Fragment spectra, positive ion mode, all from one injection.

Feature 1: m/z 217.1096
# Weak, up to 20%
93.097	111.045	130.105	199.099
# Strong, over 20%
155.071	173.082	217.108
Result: Losses from the precursor: H2O to 199.099. Small ions: 173.082 C8H13O4+, 155.071 C8H11O3+, 111.045 C6H7O2+. Formula: undetermined. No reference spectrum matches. Elutes at 108 s.

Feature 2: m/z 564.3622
# Weak, up to 20%
93.868	96.067	108.856	167.850	171.802	180.218	215.042	225.009	232.201	254.715	282.075	339.339	389.017	406.665	478.524	494.598
# Strong, over 20%
133.087 [C6H13O3+ (*CCOCCOCCO)]	177.113 [C8H17O4+ (*CCOCCOCCOCCO)]
Result: [M+NH4]+ of C24H50O13, probably dodecaethylene glycol, OCCOCCOCCOCCOCCOCCOCCOCCOCCOCCOCCOCCO. Class: Organooxygen compounds. Confidence 0.77. Elutes at 140 s.
Possible structures for C24H50O13 [M+NH4]+ (probability): dodecaethylene glycol, OCCOCCOCCOCCOCCOCCOCCOCCOCCOCCOCCOCCO 0.77; OCCOCCOCCOCCOCCOCCCCOCCOCCOCCOCCOCCOO 0.05; something else 0.18

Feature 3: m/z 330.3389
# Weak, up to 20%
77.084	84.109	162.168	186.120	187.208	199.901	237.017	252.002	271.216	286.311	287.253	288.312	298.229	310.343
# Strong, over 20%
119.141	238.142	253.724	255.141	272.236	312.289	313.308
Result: Best ion formula, uncertain: C20H44NO2+. A better scan would help confirm this. Much of the strong signal is not assigned to this ion. Elutes at 133 s.

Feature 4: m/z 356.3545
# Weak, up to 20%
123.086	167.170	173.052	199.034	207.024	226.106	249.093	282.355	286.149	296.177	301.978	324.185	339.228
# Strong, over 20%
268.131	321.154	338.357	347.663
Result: Best ion formula, uncertain: C22H46NO2+. A better scan would help confirm this. Much of the strong signal is not assigned to this ion. Elutes at 120 s.

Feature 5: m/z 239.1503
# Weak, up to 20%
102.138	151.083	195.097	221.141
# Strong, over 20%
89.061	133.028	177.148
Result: Ion formula C10H23O6+; adduct and structure open. A better scan would help confirm this. Much of the strong signal is not assigned to this ion. Elutes at 143 s.

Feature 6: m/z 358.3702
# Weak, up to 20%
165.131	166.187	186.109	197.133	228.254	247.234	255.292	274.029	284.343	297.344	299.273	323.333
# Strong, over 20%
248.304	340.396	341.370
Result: Best ion formula, uncertain: C22H48NO2+. Much of the strong signal is not assigned to this ion. Elutes at 104 s.

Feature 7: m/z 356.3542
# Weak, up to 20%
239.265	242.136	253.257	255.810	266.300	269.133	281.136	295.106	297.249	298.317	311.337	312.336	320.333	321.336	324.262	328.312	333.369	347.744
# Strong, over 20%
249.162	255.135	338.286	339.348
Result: Best ion formula, uncertain: C22H46NO2+. Much of the strong signal is not assigned to this ion. Elutes at 142 s.

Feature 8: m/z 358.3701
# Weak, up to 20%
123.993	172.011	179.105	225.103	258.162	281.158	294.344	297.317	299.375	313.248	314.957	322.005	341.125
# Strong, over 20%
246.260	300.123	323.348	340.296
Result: Best ion formula, uncertain: C22H48NO2+. Much of the strong signal is not assigned to this ion. Elutes at 126 s.

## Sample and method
Sample origin: Homo sapiens
Instrument: LTQ Orbitrap Velos
Preparation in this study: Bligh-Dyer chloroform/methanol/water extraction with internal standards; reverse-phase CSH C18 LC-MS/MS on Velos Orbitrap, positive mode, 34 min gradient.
Strain: HEK293T
Treatment: viral protein orf7a plasmid
Material: cells
Time: 48 h
Study: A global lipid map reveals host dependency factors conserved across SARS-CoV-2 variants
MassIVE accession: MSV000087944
